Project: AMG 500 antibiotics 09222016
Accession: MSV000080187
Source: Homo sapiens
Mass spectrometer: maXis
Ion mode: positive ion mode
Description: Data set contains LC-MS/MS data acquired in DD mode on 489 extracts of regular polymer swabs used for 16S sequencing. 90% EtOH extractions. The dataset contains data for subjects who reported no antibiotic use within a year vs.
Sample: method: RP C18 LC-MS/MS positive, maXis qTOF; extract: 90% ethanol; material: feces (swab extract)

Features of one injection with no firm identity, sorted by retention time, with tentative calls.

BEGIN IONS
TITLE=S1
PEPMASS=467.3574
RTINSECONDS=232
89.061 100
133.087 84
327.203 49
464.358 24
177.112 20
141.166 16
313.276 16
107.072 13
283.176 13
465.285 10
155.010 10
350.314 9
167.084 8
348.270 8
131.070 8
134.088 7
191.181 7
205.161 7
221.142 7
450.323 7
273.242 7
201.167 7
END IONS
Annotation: Best ion formula, uncertain: C24H51O8+. A better scan would help confirm this.

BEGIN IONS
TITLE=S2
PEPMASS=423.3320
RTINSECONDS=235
133.087 100 C6H13O3+
89.060 53 C4H9O2+
283.176 51 C12H27O7+
239.148 35 C10H23O6+
177.111 17
83.086 13 C6H11+
85.103 12
195.122 11 C8H19O5+
284.183 11
116.073 10
137.100 9
139.112 9 C9H15O+
99.081 8 C6H11O+
421.229 8
87.044 8 C4H7O2+
123.079 7
184.993 7
171.122 7
299.166 7
364.221 7
99.118 7 C7H15+
141.129 7 C9H17O+
END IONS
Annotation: Ion C22H47O7+, likely [M+H]+ of C22H46O7; structure open. Likely class: Organooxygen compounds.
Ranked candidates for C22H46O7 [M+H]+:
- 0.38 CCCCCCCCCCOCCOCCOCCOCCOCCOCCO
- 0.03 CCCCCCC(CCC)OCCOCCOCCOCCOCCOCCO
- 0.03 CCCCCC(CCCC)OCCOCCOCCOCCOCCOCCO
- 0.56 something else

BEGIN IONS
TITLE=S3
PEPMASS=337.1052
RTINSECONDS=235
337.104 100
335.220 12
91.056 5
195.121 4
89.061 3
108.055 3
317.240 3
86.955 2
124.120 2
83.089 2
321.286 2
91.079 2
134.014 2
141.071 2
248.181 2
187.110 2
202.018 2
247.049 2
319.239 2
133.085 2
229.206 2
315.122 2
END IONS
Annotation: Best ion formula, uncertain: C18H18NaO5+.

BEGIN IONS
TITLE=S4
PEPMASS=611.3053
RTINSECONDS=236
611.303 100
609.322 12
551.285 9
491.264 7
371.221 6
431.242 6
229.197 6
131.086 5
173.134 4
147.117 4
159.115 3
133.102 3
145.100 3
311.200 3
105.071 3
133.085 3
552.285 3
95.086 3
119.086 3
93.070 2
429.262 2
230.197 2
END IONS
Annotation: Neutral losses: C2H4O2 to 551.285, C6H12O6 to 431.242. Low-mass fragments fit 147.117 C11H15+, 133.102 C10H13+, 131.086 C10H11+, 119.086 C9H11+, 105.071 C8H9+, 95.086 C7H11+, 93.070 C7H9+. Formula: undetermined. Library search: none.

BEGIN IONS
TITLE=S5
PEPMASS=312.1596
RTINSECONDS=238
293.212 100
227.070 83 C14H11O3+
169.064 63 C12H9O+
312.160 60 C19H22NO3+ precursor
112.077 51 C6H10NO+
141.071 43 C11H9+
247.208 41
197.060 23 C13H9O2+
115.055 22 C9H7+
86.098 18
127.110 18
199.074 16
228.072 14
275.209 12
141.129 11
121.104 11
131.050 11 C9H7O+
164.108 9 C10H14NO+
83.088 9
294.214 9
138.092 9 C8H12NO+
195.141 8
END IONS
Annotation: Ion C19H22NO3+, likely [M+H]+ of C19H21NO3; structure open. Likely class: Benzodioxoles.
Ranked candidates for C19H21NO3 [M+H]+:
- 0.53 Piperettine, O=C(C=CC=CC=Cc1ccc2c(c1)OCO2)N1CCCCC1
- 0.47 something else

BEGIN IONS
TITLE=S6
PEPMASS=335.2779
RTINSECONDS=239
195.123 100 C8H19O5+
133.087 65
89.061 63
81.034 37 C5H5O+
85.101 16 C6H13+
107.074 16
317.248 15
177.110 13
151.098 12
217.196 9 C16H25+
95.086 7 C7H11+
299.239 6
81.070 6 C6H9+
137.132 6 C10H17+
123.116 6 C9H15+
196.127 6
109.102 6 C8H13+
121.101 5 C9H13+
90.064 5
243.211 5
333.204 5
99.121 5
END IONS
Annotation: Tentatively 2-[2-[2-(2-decoxyethoxy)ethoxy]ethoxy]ethanol, CCCCCCCCCCOCCOCCOCCOCCO or a related isomer (C18H38O5, [M+H]+). Likely class: Organooxygen compounds.
Ranked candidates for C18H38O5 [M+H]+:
- 0.52 2-[2-[2-(2-decoxyethoxy)ethoxy]ethoxy]ethanol, CCCCCCCCCCOCCOCCOCCOCCO
- 0.06 2-[2-[2-[2-(3-methylnonoxy)ethoxy]ethoxy]ethoxy]ethanol, CCCCCCC(C)CCOCCOCCOCCOCCO
- 0.03 2-[2-[2-[2-(2-methylnonoxy)ethoxy]ethoxy]ethoxy]ethanol, CCCCCCCC(C)COCCOCCOCCOCCO
- 0.39 something else

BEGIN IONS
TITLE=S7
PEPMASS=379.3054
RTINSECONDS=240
89.060 100 C4H9O2+
133.088 36
85.102 35 C6H13+
239.153 19
195.124 17 C8H19O5+
377.256 14
153.042 13
377.228 12
170.136 10
260.200 10
144.090 10
154.026 10
141.163 9 C10H21+
229.223 9
107.073 9
95.095 8
151.095 8
177.116 8
157.066 8
262.257 8
86.061 7
104.072 7
END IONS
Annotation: Ion C20H43O6+, likely [M+H]+ of C20H42O6; structure open.
Ranked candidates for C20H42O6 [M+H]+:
- 0.38 2-[2-[2-[2-(2-decoxyethoxy)ethoxy]ethoxy]ethoxy]ethanol, CCCCCCCCCCOCCOCCOCCOCCOCCO
- 0.05 CCCCCCC(C)CCOCCOCCOCCOCCOCCO
- 0.04 CC(C)CCCCCCCOCCOCCOCCOCCOCCO
- 0.53 something else

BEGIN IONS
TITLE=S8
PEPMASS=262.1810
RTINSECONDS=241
262.181 100 C16H24NO2+ precursor
244.171 78 C16H22NO+
229.145 37 C15H19NO+•
230.150 8
245.174 7
214.121 6
173.082 6
186.130 4
188.116 3
135.123 3
187.060 3
123.086 2
246.174 2
144.094 2
136.075 2
172.072 2
174.091 2
201.110 2
84.083 2
143.048 2
155.084 2
201.150 2
END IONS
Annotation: Best ion formula, uncertain: C16H24NO2+. A better scan would help confirm this.

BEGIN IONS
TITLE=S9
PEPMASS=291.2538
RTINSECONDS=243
89.060 100
85.102 33
151.098 28
95.049 16 C6H7O+
121.064 12
81.067 12
135.117 12 C10H15+
151.122 12
194.960 11
275.265 10
109.066 10 C7H9O+
90.064 9
121.101 9 C9H13+
276.205 9
289.183 9
145.050 9
175.112 9
107.069 8
190.967 8
248.202 7
172.056 6
151.075 6
END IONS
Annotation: Ion C16H35O4+, likely [M+H]+ of C16H34O4; structure open. Likely class: Organooxygen compounds.
Ranked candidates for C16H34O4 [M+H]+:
- 0.44 2-[2-(2-decoxyethoxy)ethoxy]ethanol, CCCCCCCCCCOCCOCCOCCO
- 0.05 2-[2-[2-(3-methylnonoxy)ethoxy]ethoxy]ethanol, CCCCCCC(C)CCOCCOCCOCCO
- 0.51 something else

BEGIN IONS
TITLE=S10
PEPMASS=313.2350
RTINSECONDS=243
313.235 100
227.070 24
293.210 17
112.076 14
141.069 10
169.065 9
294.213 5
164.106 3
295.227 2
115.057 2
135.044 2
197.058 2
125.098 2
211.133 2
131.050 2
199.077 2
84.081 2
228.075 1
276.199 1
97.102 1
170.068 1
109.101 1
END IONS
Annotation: The ion is C16H34NaO4+. This ion alone may not settle the call.

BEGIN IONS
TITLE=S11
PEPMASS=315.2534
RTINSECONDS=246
313.233 100
141.128 45 C9H17O+
279.233 38 C18H31O2+
121.101 24 C9H13+
251.235 19
123.080 14 C8H11O+
95.086 12 C7H11+
97.104 10
261.223 9 C18H29O+
195.172 9
181.195 9 C13H25+
233.225 9
81.071 8
109.100 8
142.131 8
243.210 6 C18H27+
125.098 6
123.118 6 C9H15+
79.055 6 C6H7+
159.140 6
277.216 5
252.242 5
END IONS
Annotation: Ion C18H35O4+, likely [M+H]+ of C18H34O4; structure open.

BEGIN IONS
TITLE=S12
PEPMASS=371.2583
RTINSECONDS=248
121.065 100 C8H9O+
147.081 16 C10H11O+
335.237 15 C24H31O+
353.248 15 C24H33O2+
161.096 10 C11H13O+
371.258 8 C24H35O3+ precursor
219.174 8 C15H23O+
135.080 6 C9H11O+
173.096 6 C12H13O+
201.163 4
122.070 4
109.102 4 C8H13+
119.086 4
159.080 4
93.071 3
175.111 3
135.116 3
249.187 3
81.070 3
95.085 3
91.056 3
187.110 2
END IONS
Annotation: Tentatively 3-Oxochola-1,4-dien-24-oic Acid, CC(CCC(=O)O)C1CCC2C3CCC4=CC(=O)C=CC4(C)C3CCC12C (C24H34O3, [M+H]+). Likely class: Steroids and steroid derivatives.
Ranked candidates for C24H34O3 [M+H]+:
- 0.63 3-Oxochola-1,4-dien-24-oic Acid, CC(CCC(=O)O)C1CCC2C3CCC4=CC(=O)C=CC4(C)C3CCC12C
- 0.37 something else

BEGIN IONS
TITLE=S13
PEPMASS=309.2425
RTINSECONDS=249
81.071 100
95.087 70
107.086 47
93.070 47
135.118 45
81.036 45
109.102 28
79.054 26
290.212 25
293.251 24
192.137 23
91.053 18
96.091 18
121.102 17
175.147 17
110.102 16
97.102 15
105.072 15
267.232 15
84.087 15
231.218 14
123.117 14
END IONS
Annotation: The ion is C19H33O3+. A better scan would help confirm this.

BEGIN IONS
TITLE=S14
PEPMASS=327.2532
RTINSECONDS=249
95.087 100 C7H11+
81.071 79
93.070 59 C7H9+
109.102 47 C8H13+
107.087 46
135.117 39 C10H15+
149.133 39 C11H17+
79.055 37
121.101 27 C9H13+
91.056 22
249.220 22
123.115 19
291.231 18 C19H31O2+
97.066 15 C6H9O+
119.084 13
231.209 12
105.072 12
250.228 10
97.102 9 C7H13+
282.280 9
133.105 9
137.132 8
END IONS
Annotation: Ion C19H35O4+, likely [M+H]+ of C19H34O4; structure open. Likely class: Fatty Acyls.
Ranked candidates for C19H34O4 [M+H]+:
- 0.30 Avocadyne Acetate, C#CCCCCCCCCCCCC(O)CC(O)COC(C)=O
- 0.05 1,2-dihydroxyheptadec-16-yn-4-yl acetate, C#CCCCCCCCCCCCC(CC(O)CO)OC(C)=O
- 0.65 something else

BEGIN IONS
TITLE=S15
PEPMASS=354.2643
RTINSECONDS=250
182.118 100 C10H16NO2+
354.266 88 C20H36NO4+ precursor
312.253 77 C18H34NO3+
200.127 62
242.140 54 C12H20NO4+
336.287 43
224.129 32 C12H18NO3+
294.244 21 C18H32NO2+
154.126 20
313.259 15
164.112 14
196.133 14 C11H18NO2+
217.189 13
109.101 12 C8H13+
136.114 12
165.097 12
121.102 12 C9H13+
139.115 11
206.119 11
122.098 10
337.292 10
83.048 10
END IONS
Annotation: The ion is C20H36NO4+. A better scan would help confirm this.

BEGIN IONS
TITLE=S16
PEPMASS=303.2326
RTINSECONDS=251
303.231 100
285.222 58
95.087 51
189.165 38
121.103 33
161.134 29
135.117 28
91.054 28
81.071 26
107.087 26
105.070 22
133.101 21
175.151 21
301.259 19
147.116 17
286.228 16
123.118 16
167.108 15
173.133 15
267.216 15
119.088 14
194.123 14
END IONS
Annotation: The ion is C20H31O2+.

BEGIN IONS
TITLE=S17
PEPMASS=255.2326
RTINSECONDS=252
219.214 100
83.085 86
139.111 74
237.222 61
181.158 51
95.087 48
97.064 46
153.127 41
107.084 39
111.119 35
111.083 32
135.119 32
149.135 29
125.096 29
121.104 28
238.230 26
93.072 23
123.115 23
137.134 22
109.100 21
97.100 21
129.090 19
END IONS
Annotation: The ion is C16H31O2+. A better scan would help confirm this.

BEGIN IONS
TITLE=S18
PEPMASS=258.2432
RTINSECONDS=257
258.243 100 C15H32NO2+ precursor
230.247 62 C14H32NO+
240.232 46 C15H30NO+
231.251 10
212.235 9
241.237 8
111.080 3
154.937 3
230.184 3
234.921 3
81.071 2
136.934 2
213.245 2
105.045 2
155.944 2
251.080 2
190.965 2
238.255 1
230.843 1
END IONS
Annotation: Best ion formula, uncertain: C15H32NO2+. A better scan would help confirm this.

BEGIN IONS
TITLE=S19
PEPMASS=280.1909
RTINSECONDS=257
280.191 100 C16H26NO3+ precursor
224.129 58 C12H18NO3+
150.091 18 C9H12NO+
81.070 15 C6H9+
195.089 10 C10H13NO3+•
95.085 8
123.120 6
109.100 5
152.109 5
194.081 4 C10H12NO3+
250.142 4
151.144 4
225.131 3
209.100 3
109.066 3
96.089 3
93.069 3
178.123 3 C11H16NO+
209.154 2
179.180 2
107.087 2
137.129 2
END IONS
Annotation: The ion is C16H26NO3+.

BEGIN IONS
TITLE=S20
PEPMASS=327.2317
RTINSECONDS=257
121.065 100 C8H9O+
135.118 31 C10H15+
147.082 15
189.169 13
269.189 12 C19H25O+
107.085 11 C8H11+
187.147 11
327.231 11 C22H31O2+ precursor
119.089 10
147.115 9
310.222 9
109.103 8
129.071 8
165.169 8
309.220 8
131.050 7 C9H7O+
161.095 7
93.070 7 C7H9+
173.088 7
95.087 6
175.149 6 C13H19+
135.080 6
END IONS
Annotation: Ion C22H31O2+, likely [M+H]+ of C22H30O2; structure open.
Ranked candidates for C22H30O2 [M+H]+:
- 0.14 C=CCC1CC2=CC(=O)C=CC2(C)C2CCC3(C)C(O)CCC3C12
- 0.13 CC(C=O)C1CCC2C3CCC4=CC(=O)C=CC4(C)C3CCC12C
- 0.09 CCC(=O)C1CCC2C3CCC4=CC(=O)C=CC4(C)C3CCC12C
- 0.04 CC(=CO)C1CCC2C3CCC4=CC(=O)C=CC4(C)C3CCC12C
- 0.04 CC12CCCC(=O)CCC1C1CCC3=CC(=O)C=CC3(C)C1CC2
- 0.56 something else

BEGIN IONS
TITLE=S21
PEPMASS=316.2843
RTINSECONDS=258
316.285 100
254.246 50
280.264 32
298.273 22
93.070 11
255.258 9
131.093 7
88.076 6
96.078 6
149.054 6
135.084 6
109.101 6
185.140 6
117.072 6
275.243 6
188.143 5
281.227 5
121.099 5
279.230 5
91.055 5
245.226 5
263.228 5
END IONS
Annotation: Best ion formula, uncertain: C18H38NO3+.

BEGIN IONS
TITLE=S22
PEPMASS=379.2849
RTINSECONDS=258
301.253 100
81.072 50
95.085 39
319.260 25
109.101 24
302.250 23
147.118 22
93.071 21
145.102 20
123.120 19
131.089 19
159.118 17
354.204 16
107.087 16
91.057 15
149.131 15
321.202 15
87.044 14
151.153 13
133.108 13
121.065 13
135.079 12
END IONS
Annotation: The ion is C23H39O4+.
